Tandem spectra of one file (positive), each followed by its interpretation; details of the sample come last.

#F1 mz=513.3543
{"mass": [381.2769, 513.3561, 382.2698, 321.2460, 511.3954, 511.3008, 347.2192, 280.1602, 329.2549, 209.0544, 424.2894, 423.2874, 495.3594, 173.0842, 416.3049, 241.0698, 457.3313, 173.1038, 201.1592, 177.0902, 202.1606, 279.0499, 225.1101, 277.1795, 133.0946, 471.3369, 179.1427, 304.1890, 511.4389, 145.1074, 469.3299, 66.0240, 279.1465, 372.2568, 439.3051, 124.9342], "relInt": [100, 24, 22, 20, 19, 12, 11, 11, 11, 10, 10, 9, 9, 9, 9, 8, 8, 8, 8, 8, 7, 7, 7, 7, 7, 7, 6, 6, 6, 6, 6, 6, 6, 6, 6, 6], "ion": ["C26H37O2+", "C32H49O5+ precursor", "C22H38O5+•", "", "", "", "C21H31O4+", "", "", "", "", "C28H39O3+ (loss of C4H10O2)", "", "", "", "", "C29H45O4+ (loss of C3H4O)", "", "", "C11H13O2+", "", "", "", "C17H25O3+", "", "", "C12H19O+", "", "", "", "C30H45O4+ (loss of C2H4O)", "", "", "", "", ""]}
What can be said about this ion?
Best ion formula, uncertain: C32H49O5+. This scan alone may not settle the call. Estimated probability 0.88. Retention 9.1 min.
Possible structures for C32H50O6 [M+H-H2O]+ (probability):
  Alisol F 24-acetate, CC(=O)OC(C1CC(C)C2=C3CC(O)C4C5(C)CCC(=O)C(C)(C)C5CCC4(C)C3(C)CC2O1)C(C)(C)O 25%
  other 75%

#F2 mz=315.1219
{"mass": [105.0335, 149.0597, 150.0602, 105.0582, 120.0838, 106.0363, 172.0905, 107.0771, 152.0614, 79.0472, 185.0721, 214.0946, 208.1103, 223.1336], "relInt": [100, 70, 22, 8, 8, 8, 8, 6, 6, 5, 5, 5, 4, 4], "ion": ["C7H5O+", "C9H9O2+", "", "", "", "", "", "", "", "", "", "", "", ""]}
Which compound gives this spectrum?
[M+H]+ of C18H18O5; best candidate, uncertain: Diethylene glycol dibenzoate, O=C(OCCOCCOC(=O)c1ccccc1)c1ccccc1. This scan alone may not settle the call. Estimated probability 0.68. Retention 9.1 min.
Possible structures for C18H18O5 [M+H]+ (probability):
  Diethylene glycol dibenzoate, O=C(OCCOCCOC(=O)c1ccccc1)c1ccccc1 68%
  other 32%

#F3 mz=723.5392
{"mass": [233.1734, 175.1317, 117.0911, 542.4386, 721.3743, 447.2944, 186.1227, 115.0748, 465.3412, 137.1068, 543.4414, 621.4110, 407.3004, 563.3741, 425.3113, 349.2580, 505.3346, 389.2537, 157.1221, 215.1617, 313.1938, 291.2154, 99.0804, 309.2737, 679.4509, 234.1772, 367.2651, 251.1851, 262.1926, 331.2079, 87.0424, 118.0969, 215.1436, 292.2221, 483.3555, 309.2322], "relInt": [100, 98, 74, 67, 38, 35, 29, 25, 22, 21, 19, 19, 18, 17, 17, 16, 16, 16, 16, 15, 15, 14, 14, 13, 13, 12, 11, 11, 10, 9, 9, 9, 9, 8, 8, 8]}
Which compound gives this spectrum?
Small ions: 157.1221 C9H17O2+, 137.1068 C8H13N2+, 117.0911 C6H13O2+, 99.0804 C6H11O+. No formula scored well. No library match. Retention 9.2 min.

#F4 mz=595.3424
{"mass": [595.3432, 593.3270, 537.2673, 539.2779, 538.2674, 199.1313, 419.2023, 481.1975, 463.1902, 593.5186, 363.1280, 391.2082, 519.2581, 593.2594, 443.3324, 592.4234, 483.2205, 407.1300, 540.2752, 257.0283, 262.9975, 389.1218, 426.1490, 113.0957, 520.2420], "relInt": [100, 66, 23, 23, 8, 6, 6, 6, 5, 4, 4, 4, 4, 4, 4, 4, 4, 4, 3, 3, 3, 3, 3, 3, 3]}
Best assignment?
Best ion formula, uncertain: C30H52NaO10+. Retention 9.2 min.

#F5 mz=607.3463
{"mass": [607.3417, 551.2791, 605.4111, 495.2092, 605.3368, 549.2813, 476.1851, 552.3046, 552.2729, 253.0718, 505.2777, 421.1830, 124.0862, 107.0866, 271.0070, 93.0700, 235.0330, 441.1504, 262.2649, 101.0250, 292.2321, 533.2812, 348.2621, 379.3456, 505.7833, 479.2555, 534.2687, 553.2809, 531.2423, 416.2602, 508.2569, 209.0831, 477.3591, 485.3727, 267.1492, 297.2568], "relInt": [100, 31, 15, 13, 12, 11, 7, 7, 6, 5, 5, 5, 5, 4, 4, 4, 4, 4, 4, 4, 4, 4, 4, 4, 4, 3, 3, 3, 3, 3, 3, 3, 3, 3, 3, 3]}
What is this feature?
Small ions: 124.0862 C6H10N3+, 93.0700 C7H9+. No formula scored well. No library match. Retention 9.2 min.

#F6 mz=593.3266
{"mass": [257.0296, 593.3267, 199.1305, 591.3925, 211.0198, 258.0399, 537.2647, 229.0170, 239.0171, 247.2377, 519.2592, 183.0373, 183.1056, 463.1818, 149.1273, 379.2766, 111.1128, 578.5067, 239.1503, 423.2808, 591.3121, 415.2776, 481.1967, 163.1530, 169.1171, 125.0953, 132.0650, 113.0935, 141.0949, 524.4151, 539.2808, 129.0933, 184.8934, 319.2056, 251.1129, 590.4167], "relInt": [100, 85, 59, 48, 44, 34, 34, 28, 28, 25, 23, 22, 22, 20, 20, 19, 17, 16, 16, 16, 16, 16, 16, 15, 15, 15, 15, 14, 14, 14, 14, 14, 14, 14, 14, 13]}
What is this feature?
Precursor loses C4H8 to 537.2647. Small ions: 149.1273 C6H17N2O2+, 132.0650 C5H10NO3+. No formula scored well. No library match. Retention 9.2 min.

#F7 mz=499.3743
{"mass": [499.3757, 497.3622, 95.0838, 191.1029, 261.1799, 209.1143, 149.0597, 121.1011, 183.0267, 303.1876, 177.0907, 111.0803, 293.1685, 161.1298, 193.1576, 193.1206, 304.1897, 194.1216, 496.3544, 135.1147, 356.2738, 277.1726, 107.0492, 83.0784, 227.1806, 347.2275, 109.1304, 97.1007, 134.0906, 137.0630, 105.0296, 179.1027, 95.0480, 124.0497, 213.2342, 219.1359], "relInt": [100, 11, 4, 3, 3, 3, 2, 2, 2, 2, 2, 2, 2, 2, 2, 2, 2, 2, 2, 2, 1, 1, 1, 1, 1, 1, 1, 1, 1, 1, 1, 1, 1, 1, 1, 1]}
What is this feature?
Best ion formula, uncertain: C30H52NaO4+. This scan alone may not settle the call. Retention 9.3 min.

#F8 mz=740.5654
{"mass": [311.2920, 560.4993, 260.2388, 278.2491, 243.2087, 396.3427, 312.2997, 261.2405, 89.0586, 177.1131, 542.4938, 737.5192, 149.0579, 343.0265, 300.2870, 133.0818, 171.1379, 543.5060, 338.3011, 738.6029, 722.5468, 123.1220, 195.1322, 178.1189, 545.5060, 277.2183, 724.5788, 345.0498, 504.1991, 94.0668, 147.1165, 738.5048, 429.2854, 419.1414, 720.4700, 255.0636], "relInt": [100, 31, 30, 26, 19, 14, 13, 12, 11, 11, 11, 11, 11, 11, 10, 9, 8, 8, 8, 8, 8, 8, 7, 7, 7, 7, 7, 7, 7, 7, 7, 7, 7, 6, 6, 6], "ion": ["C20H39O2+", "", "", "", "", "", "", "", "", "", "C36H64NO2+", "", "", "", "", "", "C10H19O2+", "", "", "", "", "", "", "", "C40H65+", "", "", "", "", "", "C11H15+", "", "C23H41O7+", "", "", "C15H11O4+"]}
Best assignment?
Best ion formula, uncertain: C42H78NO9+. This scan alone may not settle the call. Estimated probability 0.76. Retention 9.4 min.

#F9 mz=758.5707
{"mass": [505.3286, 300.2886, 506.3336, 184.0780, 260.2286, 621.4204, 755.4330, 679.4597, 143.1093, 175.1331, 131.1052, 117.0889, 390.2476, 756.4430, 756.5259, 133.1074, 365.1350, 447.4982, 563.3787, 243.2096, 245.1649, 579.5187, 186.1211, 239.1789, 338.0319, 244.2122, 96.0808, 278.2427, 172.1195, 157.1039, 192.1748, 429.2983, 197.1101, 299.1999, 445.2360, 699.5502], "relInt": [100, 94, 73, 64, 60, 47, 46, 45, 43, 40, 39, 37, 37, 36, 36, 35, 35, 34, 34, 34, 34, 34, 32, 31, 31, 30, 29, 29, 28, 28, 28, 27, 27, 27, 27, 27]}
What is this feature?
Ion formula C42H81NO8P+; adduct and structure open. This scan alone may not settle the call. Retention 9.4 min.

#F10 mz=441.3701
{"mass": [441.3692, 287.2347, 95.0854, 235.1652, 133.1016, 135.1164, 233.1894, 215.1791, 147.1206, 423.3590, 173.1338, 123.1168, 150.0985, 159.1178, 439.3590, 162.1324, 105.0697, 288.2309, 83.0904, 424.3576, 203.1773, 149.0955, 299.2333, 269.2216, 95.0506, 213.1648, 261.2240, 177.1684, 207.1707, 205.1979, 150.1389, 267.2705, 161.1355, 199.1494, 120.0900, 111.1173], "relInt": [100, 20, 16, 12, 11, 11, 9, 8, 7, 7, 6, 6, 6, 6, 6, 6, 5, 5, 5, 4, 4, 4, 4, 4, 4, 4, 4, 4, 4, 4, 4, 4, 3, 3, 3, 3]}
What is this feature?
Ion formula C30H49O2+; adduct and structure open. Retention 9.4 min.

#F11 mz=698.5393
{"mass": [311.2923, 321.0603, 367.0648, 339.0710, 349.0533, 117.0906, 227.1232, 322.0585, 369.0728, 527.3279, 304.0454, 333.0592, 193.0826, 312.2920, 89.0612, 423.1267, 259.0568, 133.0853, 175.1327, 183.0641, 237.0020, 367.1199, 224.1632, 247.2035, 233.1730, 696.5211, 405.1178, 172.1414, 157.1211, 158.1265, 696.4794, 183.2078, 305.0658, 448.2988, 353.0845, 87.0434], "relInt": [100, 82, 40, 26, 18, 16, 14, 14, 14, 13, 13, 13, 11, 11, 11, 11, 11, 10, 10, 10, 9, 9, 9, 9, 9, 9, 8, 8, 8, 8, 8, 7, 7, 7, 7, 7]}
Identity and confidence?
Ion C36H76NO11+, likely [M+NH4]+ of C36H72O11; structure open. Retention 9.4 min.

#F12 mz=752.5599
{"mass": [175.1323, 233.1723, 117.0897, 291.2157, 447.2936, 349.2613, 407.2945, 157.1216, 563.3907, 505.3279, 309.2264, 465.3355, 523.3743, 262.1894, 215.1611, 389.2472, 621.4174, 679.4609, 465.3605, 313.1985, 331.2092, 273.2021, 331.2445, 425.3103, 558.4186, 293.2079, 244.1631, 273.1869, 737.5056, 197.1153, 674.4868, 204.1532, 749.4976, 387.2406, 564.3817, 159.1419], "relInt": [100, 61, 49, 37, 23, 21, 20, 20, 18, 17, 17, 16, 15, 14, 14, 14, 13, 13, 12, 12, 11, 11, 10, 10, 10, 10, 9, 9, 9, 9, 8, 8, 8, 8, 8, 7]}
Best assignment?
Best ion formula, uncertain: C43H79NO7P+. This scan alone may not settle the call. Retention 9.4 min.

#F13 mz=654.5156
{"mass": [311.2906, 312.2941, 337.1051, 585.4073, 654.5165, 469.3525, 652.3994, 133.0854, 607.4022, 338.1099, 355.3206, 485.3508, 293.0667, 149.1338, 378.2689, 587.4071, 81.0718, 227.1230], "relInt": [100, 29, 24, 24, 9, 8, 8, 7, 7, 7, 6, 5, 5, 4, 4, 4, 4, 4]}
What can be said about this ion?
Best ion formula, uncertain: C34H72NO10+. This scan alone may not settle the call. Much of the strong signal is not assigned to this ion. Retention 9.4 min.

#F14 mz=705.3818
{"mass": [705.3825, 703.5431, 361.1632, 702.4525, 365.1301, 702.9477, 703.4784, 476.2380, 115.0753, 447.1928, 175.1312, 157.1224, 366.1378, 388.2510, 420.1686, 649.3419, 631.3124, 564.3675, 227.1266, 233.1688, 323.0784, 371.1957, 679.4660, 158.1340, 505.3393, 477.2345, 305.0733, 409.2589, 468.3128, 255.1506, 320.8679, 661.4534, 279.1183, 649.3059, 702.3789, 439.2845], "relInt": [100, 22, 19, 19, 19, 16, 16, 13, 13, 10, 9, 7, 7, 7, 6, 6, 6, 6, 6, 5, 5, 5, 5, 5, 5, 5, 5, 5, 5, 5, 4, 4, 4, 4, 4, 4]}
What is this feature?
Best ion formula, uncertain: C36H58NaO12+. This scan alone may not settle the call. Retention 9.5 min.

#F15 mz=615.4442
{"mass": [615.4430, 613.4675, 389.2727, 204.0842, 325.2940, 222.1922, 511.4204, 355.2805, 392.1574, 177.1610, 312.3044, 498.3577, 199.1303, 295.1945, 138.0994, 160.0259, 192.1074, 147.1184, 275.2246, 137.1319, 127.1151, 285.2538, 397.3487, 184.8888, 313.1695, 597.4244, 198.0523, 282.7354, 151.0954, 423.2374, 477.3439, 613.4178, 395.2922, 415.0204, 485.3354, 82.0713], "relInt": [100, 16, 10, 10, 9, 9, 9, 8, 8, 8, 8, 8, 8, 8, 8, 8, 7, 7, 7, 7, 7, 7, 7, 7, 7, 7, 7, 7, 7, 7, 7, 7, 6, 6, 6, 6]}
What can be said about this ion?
Best ion formula, uncertain: C32H64NaO9+. Another ion of the same compound would help confirm this. Retention 9.5 min.

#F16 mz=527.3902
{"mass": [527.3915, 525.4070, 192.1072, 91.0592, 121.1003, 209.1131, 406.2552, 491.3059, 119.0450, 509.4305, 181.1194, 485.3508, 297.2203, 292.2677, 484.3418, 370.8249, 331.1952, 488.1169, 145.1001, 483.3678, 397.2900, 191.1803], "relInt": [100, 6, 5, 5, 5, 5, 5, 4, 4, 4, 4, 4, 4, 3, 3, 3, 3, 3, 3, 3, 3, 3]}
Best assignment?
Ion formula C28H56NaO7+; adduct and structure open. Another ion of the same compound would help confirm this. Retention 9.5 min.

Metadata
Source: Homo sapiens
MS platform: maXis
Study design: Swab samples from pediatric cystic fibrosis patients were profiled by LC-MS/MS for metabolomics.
Clinical group: pediatric cystic fibrosis
Method: maXis LC-MS/MS
Dataset: Pediatric CF samples
